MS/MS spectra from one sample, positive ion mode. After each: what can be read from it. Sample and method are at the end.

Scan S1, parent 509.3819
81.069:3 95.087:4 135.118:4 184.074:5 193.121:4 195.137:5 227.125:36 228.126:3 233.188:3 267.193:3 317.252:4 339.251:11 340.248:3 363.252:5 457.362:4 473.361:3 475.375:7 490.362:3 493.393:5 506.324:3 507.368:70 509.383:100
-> Small ions: 135.118 C10H15+, 95.087 C7H11+. No formula scored well. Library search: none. It comes off at 582 s.

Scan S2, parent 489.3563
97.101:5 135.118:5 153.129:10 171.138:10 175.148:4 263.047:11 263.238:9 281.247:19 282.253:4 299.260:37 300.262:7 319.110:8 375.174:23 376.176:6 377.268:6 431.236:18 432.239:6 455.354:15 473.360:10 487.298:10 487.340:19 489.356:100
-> Small ions: 153.129 C10H17O+, 135.118 C10H15+, 97.101 C7H13+. No formula scored well. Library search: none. It comes off at 583 s.

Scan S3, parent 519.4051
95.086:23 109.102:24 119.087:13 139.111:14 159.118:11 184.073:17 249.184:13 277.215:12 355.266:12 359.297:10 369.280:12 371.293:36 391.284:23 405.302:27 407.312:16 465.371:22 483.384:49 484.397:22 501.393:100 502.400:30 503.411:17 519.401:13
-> Ion formula probably C32H55O5+. It comes off at 583 s.
Annotated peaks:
  519.401 C32H55O5+ (precursor)
  501.393 C32H53O4+ (H2O lost)
  483.384 C32H51O3+ (2 H2O lost)
  405.302 C25H41O4+
  391.284 C24H39O4+
  359.297 C24H39O2+
  249.184 C16H25O2+
  184.073 C9H12O4+•
  159.118 C12H15+
  119.087 C9H11+
  109.102 C8H13+
  95.086 C7H11+

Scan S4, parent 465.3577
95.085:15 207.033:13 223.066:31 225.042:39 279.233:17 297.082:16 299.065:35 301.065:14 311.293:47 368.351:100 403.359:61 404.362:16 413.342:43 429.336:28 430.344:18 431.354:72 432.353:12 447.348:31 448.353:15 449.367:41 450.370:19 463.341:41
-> Ion formula probably C28H49O5+. It comes off at 583 s.

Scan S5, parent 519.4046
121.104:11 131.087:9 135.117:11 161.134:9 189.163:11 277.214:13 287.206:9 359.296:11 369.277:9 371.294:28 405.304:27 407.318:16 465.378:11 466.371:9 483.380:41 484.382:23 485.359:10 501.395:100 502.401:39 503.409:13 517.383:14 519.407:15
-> Ion formula C32H55O5+; adduct and structure open. This scan alone may not settle the call. It comes off at 584 s.
Annotated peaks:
  519.407 C32H55O5+ (precursor)
  502.401 C32H54O4+•
  501.395 C32H53O4+ (H2O lost)
  407.318 C25H43O4+
  405.304 C25H41O4+
  371.294 C25H39O2+
  359.296 C24H39O2+
  161.134 C12H17+
  135.117 C10H15+
  131.087 C10H11+

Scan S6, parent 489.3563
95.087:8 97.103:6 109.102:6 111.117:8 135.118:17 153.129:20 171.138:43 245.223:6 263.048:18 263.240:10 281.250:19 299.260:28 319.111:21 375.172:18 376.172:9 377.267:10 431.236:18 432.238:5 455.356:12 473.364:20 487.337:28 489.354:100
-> Small ions: 135.118 C10H15+, 111.117 C8H15+, 109.102 C8H13+. No formula scored well. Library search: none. It comes off at 584 s.

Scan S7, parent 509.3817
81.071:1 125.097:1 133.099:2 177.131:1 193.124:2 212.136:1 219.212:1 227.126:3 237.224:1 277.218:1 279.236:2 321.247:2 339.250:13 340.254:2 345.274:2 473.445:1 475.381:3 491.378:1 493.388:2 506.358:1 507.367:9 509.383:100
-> Small ions: 81.071 C6H9+. No formula scored well. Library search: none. It comes off at 585 s.

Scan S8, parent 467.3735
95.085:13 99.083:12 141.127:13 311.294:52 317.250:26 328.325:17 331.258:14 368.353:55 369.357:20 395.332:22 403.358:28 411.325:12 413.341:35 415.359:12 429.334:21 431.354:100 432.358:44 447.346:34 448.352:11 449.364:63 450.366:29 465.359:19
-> Ion formula probably C28H51O5+. This scan alone may not settle the call. It comes off at 585 s.

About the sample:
Species: Homo sapiens
Acquired on: maXis 4G
Preparation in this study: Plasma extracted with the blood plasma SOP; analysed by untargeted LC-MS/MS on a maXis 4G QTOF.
Clinical group: healthy
Material: blood plasma
Data set: Nobel twin study blood plasma
Keywords: blood, serum, twins, NAFLD, Cirrhosis
Accession: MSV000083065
